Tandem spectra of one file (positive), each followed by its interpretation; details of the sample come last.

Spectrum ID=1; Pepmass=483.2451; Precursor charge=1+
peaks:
69.070 <6%> C5H9+
70.066 <18%> C4H8N+
84.045 <4%> C4H6NO+
84.081 <40%> C5H10N+
86.097 <7%> C5H12N+
100.039 <35%> C4H6NO2+
101.023 <5%> C4H5O3+
102.091 <7%> C5H12NO+
112.040 <5%> C5H6NO2+
116.071 <5%> C5H10NO2+
120.081 <6%> C8H10N+
128.034 <5%> C5H6NO3+
137.107 <7%> C8H13N2+
138.091 <9%> C8H12NO+
154.086 <23%> C8H12NO2+
165.102 <50%> C9H13N2O+
166.086 <6%> C9H12NO2+
168.102 <13%> C9H14NO2+
183.113 <30%> C9H15N2O2+
184.097 <38%> C9H14NO3+
201.123 <22%> C9H17N2O3+
283.129 <100%> C13H19N2O5+
483.245 <9%> precursor
Tentative composition C22H35N4O8+. (p = 0.57). RT 188 s.

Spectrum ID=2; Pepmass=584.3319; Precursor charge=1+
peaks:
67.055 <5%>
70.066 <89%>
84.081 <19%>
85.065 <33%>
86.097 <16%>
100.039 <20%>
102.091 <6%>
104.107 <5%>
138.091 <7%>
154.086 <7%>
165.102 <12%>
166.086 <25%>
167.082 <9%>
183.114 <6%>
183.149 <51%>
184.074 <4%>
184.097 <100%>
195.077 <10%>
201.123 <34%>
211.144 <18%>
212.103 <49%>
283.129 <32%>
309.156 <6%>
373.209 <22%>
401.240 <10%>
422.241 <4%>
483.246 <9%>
Small ions: 167.082 C8H11N2O2+, 166.086 C9H12NO2+, 165.102 C9H13N2O+, 154.086 C8H12NO2+, 138.091 C8H12NO+, 102.091 C5H12NO+, 100.039 C4H6NO2+, 86.097 C5H12N+, 85.065 C5H9O+, 84.081 C5H10N+, 70.066 C4H8N+. RT 189 s.

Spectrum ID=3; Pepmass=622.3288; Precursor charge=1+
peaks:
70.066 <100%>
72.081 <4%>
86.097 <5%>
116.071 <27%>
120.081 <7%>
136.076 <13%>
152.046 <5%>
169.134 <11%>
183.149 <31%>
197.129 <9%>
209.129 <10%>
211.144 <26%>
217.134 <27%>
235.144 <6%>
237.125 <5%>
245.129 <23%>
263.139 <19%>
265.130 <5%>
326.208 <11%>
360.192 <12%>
Small ions: 169.134 C9H17N2O+, 152.046 C6H6N3O2+, 136.076 C8H10NO+, 120.081 C8H10N+, 116.071 C5H10NO2+, 70.066 C4H8N+. RT 200 s.

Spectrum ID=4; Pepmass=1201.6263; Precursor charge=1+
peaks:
70.066 <100%> C4H8N+
72.081 <4%> C4H10N+
115.087 <4%> C5H11N2O+
120.081 <11%> C8H10N+
127.087 <6%> C6H11N2O+
136.076 <39%> C8H10NO+
155.082 <66%> C7H11N2O2+
173.129 <31%> C8H17N2O2+
181.098 <5%> C9H13N2O2+
183.149 <66%> C10H19N2O+
201.124 <22%> C9H17N2O3+
211.144 <5%> C11H19N2O2+
213.087 <6%> C9H13N2O4+
217.134 <32%> C13H17N2O+
230.114 <49%> C9H16N3O4+
233.129 <7%> C13H17N2O2+
240.171 <12%> C12H22N3O2+
245.129 <19%> C14H17N2O2+
252.135 <25%> C12H18N3O3+
261.123 <6%> C14H17N2O3+
337.224 <53%> C17H29N4O3+
365.219 <21%> C18H29N4O4+
594.325 <10%>
Tentatively CCC(C)C(NC(=O)C1CCCN1C(=O)CNC(=O)C1CCCN1C(=O)C(Cc1ccccc1)NC(=O)C1CCCN1C(=O)C(N)Cc1ccc(O)cc1)C(=O)N1CCCC1C(=O)NC(CC(N)=O)C(=O)NC(CO)C(=O)NC(CC(C)C)C(=O)O or a related isomer (C59H84N12O15, [M+H]+). (p = 0.52). RT 210 s.

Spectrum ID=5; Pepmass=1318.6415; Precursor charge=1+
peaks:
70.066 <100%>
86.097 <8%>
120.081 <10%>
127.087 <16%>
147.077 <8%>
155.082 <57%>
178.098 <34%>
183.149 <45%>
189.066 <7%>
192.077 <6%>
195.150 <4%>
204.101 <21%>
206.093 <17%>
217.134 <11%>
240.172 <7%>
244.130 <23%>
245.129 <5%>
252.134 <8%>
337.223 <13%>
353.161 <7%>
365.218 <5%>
Small ions: 155.082 C7H11N2O2+, 147.077 C5H11N2O3+, 127.087 C6H11N2O+, 120.081 C8H10N+, 86.097 C5H12N+, 70.066 C4H8N+. RT 219 s.

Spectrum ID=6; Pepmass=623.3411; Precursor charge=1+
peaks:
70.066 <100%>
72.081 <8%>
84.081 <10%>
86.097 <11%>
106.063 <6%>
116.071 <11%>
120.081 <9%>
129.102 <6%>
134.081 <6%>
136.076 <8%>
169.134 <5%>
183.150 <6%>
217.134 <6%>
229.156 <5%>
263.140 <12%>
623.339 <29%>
Small ions: 136.076 C8H10NO+, 134.081 C5H12NO3+, 129.102 C6H13N2O+, 120.081 C8H10N+, 116.071 C5H10NO2+, 86.097 C5H12N+, 84.081 C5H10N+, 72.081 C4H10N+, 70.066 C4H8N+. RT 234 s.

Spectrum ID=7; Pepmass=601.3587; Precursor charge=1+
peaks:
70.066 <30%> C4H8N+
84.081 <64%> C5H10N+
86.097 <5%> C5H12N+
100.039 <24%> C4H6NO2+
102.092 <25%> C5H12NO+
112.039 <5%> C5H6NO2+
137.108 <5%> C8H13N2+
138.092 <8%> C8H12NO+
154.087 <16%> C8H12NO2+
165.102 <16%> C9H13N2O+
166.086 <12%> C9H12NO2+
168.102 <5%> C9H14NO2+
183.113 <18%> C9H15N2O2+
184.097 <5%> C9H14NO3+
201.124 <100%> C9H17N2O3+
230.115 <4%> C9H16N3O4+
283.130 <10%>
401.240 <32%> C18H33N4O6+
601.356 <13%> precursor
[M+H]+ of C27H48N6O9; best candidate, uncertain: deferrioxamine E, O=C1CCC(O)=NCCCCCN(O)C(=O)CCC(O)=NCCCCCN(O)C(=O)CCC(O)=NCCCCCN1O. (p = 0.62). RT 244 s.
Candidates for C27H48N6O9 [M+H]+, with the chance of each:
0.62 deferrioxamine E, O=C1CCC(O)=NCCCCCN(O)C(=O)CCC(O)=NCCCCCN(O)C(=O)CCC(O)=NCCCCCN1O
0.38 other

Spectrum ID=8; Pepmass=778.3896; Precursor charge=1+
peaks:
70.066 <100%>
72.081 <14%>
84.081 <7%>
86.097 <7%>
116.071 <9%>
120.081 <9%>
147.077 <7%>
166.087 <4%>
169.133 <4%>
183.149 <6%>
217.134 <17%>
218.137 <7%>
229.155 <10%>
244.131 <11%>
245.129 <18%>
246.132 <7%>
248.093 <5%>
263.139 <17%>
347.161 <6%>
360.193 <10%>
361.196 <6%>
Small ions: 147.077 C5H11N2O3+, 120.081 C8H10N+, 116.071 C5H10NO2+, 86.097 C5H12N+, 84.081 C5H10N+, 72.081 C4H10N+, 70.066 C4H8N+. RT 251 s.

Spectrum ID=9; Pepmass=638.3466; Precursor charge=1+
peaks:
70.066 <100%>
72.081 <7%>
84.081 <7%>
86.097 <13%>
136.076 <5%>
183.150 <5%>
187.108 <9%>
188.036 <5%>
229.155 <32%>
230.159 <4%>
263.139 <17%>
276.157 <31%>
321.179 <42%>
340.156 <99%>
Small ions: 86.097 C5H12N+, 84.081 C5H10N+, 72.081 C4H10N+, 70.066 C4H8N+. RT 253 s.

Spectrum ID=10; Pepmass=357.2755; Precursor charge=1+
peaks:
57.070 <7%> C4H9+
67.055 <3%> C5H7+
70.065 <19%> C4H8N+
81.034 <5%> C5H5O+
81.070 <4%> C6H9+
83.061 <4%> C4H7N2+
84.045 <6%> C4H6NO+
84.081 <4%> C5H10N+
85.101 <5%> C6H13+
86.096 <8%> C5H12N+
91.867 <3%>
93.070 <3%> C7H9+
101.071 <4%> C4H9N2O+
113.096 <12%> C7H13O+
127.112 <4%> C8H15O+
129.066 <19%> C5H9N2O2+
130.050 <4%> C5H8NO3+
147.076 <10%> C5H11N2O3+
169.170 <3%> C10H21N2+
179.143 <4%> C12H19O+
183.149 <7%> C10H19N2O+
186.149 <4%> C10H20NO2+
211.144 <4%> C11H19N2O2+
244.130 <17%>
277.217 <15%> C18H29O2+
295.227 <44%> C18H31O3+
339.265 <11%> C19H35N2O3+
357.275 <100%> precursor
Tentative composition C19H37N2O4+. (p = 0.55). RT 255 s.

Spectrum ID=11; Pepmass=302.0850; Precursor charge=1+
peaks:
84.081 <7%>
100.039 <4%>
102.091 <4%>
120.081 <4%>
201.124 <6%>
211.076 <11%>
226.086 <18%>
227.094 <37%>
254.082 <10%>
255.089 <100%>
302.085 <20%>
Tentative formulas, best first: C16H16NO3S+ (score 0.87, explains 87%). Top candidate: [M+H]+ of C16H15NO3S. Under C16H16NO3S+: peaks explained: 254.082 C15H12NO3+, 226.086 C14H12NO2+, 211.076 C14H11O2+, 120.081 C8H10N+, 100.039 C4H6NO2+, 84.081 C5H10N+. Neutral losses: CH4S to 254.082. RT 259 s.

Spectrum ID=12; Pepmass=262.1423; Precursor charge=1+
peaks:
69.070 <17%> C5H9+
104.053 <13%>
120.081 <100%> C8H10N+
128.071 <5%> C6H10NO2+
133.032 <6%>
150.059 <19%>
166.086 <57%> C9H12NO2+
214.144 <5%> C11H20NO3+
262.142 <52%> precursor
Tentative composition C13H21NNaO3+. Another ion of the same compound would help confirm this. (p = 0.85). RT 267 s.

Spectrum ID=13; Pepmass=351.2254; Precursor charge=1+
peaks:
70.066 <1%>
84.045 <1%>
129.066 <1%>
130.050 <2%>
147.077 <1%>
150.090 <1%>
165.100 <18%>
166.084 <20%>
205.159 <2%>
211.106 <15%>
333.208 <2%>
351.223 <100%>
Small ions: 130.050 C5H8NO3+, 70.066 C4H8N+. RT 269 s.

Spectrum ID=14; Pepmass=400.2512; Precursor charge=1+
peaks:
55.055 <5%> C4H7+
67.055 <7%> C5H7+
69.070 <6%> C5H9+
70.066 <4%> C4H8N+
81.070 <16%> C6H9+
84.081 <6%> C5H10N+
88.040 <10%> C3H6NO2+
93.070 <5%> C7H9+
95.086 <10%> C7H11+
107.086 <5%> C8H11+
109.101 <5%> C8H13+
111.026 <14%> C6H7S+
123.117 <5%> C9H15+
126.092 <5%> C7H12NO+
129.066 <7%>
130.050 <8%> C5H8NO3+
147.076 <5%>
152.032 <4%>
181.105 <29%> C11H17S+
184.004 <7%>
209.137 <8%> C13H21S+
278.248 <5%> C18H32NO+
293.194 <23%> C18H29OS+
296.259 <10%> C18H34NO2+
311.205 <11%> C18H31O2S+
354.247 <7%> C20H36NO2S+
382.242 <12%> C21H36NO3S+
400.253 <100%> precursor
Tentative composition C21H38NO4S+. (p = 0.66). RT 279 s.

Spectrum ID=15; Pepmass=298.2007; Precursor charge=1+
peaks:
57.070 <5%> C4H9+
72.081 <35%> C4H10N+
81.070 <8%> C6H9+
84.045 <41%> C4H6NO+
84.081 <29%> C5H10N+
85.084 <11%>
95.086 <16%> C7H11+
102.055 <22%> C4H8NO2+
118.086 <30%> C5H12NO2+
126.092 <24%> C7H12NO+
127.095 <17%>
130.050 <100%> C5H8NO3+
187.189 <5%>
208.100 <8%>
215.108 <5%>
229.105 <5%>
238.110 <23%>
259.115 <5%>
268.121 <19%>
280.227 <4%>
Tentatively Glu-C11:0, CCCCCCCCCCC(=O)NC(CCC(=O)O)C(=O)O or a related isomer (C16H29NO5, [M+H-H2O]+). (p = 0.59). RT 290 s.
Candidates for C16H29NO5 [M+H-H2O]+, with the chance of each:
0.59 Glu-C11:0, CCCCCCCCCCC(=O)NC(CCC(=O)O)C(=O)O
0.41 other

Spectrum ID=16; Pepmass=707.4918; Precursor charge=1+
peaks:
70.066 <4%> C4H8N+
165.100 <11%> C7H14N2NaO+
166.084 <10%> C7H13NNaO2+
211.106 <9%> C8H16N2NaO3+
355.228 <6%> C23H31O3+
365.242 <100%> C18H34N2NaO4+
Likely formula C18H34N2O4 ([2M+Na]+, ion C36H68N4NaO8+). Class: Carboxylic acids and derivatives. Another ion of the same compound would help confirm this. (p = 0.84). RT 293 s.

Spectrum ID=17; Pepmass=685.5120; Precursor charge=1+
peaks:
70.066 <29%> C4H8N+
84.081 <27%> C5H10N+
86.097 <6%> C5H12N+
126.092 <100%> C7H12NO+
143.118 <8%> C7H15N2O+
183.150 <4%> C10H19N2O+
189.124 <37%> C8H17N2O3+
325.249 <9%> C18H33N2O3+
343.261 <19%>
Likely formula C18H34N2O4 ([2M+H]+, ion C36H69N4O8+). Class: Carboxylic acids and derivatives. Another ion of the same compound would help confirm this. (p = 0.82). RT 293 s.

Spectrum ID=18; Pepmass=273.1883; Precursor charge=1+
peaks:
55.055 <32%> C4H7+
57.070 <9%> C4H9+
61.011 <41%> C2H5S+
67.055 <21%> C5H7+
69.070 <70%> C5H9+
75.027 <32%> C3H7S+
81.070 <35%> C6H9+
83.086 <48%> C6H11+
89.042 <15%> C4H9S+
93.070 <15%> C7H9+
95.086 <44%> C7H11+
97.065 <10%> C6H9O+
97.101 <37%> C7H13+
105.070 <8%> C8H9+
107.086 <19%> C8H11+
109.101 <41%> C8H13+
111.117 <10%> C8H15+
119.086 <13%> C9H11+
121.101 <18%> C9H13+
123.117 <18%> C9H15+
133.101 <25%> C10H13+
135.117 <12%> C10H15+
137.096 <11%> C9H13O+
147.117 <13%> C11H15+
151.112 <8%> C10H15O+
189.164 <19%> C14H21+
255.178 <10%> C15H27OS+
273.189 <100%> precursor
Tentative composition C15H29O2S+. Another ion of the same compound would help confirm this. (p = 0.59). RT 298 s.

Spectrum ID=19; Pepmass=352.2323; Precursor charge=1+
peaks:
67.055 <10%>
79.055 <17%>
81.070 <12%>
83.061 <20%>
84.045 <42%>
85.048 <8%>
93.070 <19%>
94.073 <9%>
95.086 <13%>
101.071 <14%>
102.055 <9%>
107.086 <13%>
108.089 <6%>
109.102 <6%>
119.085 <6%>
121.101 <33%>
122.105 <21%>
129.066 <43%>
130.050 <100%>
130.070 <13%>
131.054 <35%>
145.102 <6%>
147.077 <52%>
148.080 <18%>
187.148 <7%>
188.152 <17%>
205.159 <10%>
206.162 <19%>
Small ions: 147.077 C5H11N2O3+, 145.102 C11H13+, 130.050 C5H8NO3+, 129.066 C5H9N2O2+, 121.101 C9H13+, 119.085 C9H11+, 109.102 C8H13+, 107.086 C8H11+, 102.055 C4H8NO2+, 101.071 C4H9N2O+, 95.086 C7H11+, 93.070 C7H9+, 84.045 C4H6NO+, 83.061 C4H7N2+, 81.070 C6H9+, 79.055 C6H7+, 67.055 C5H7+. RT 299 s.

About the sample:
Organism listed for the study: Bacteria
Instrument: Q Exactive
Strain: JB182
Project: Cheese culture extracts 20190516
Accession: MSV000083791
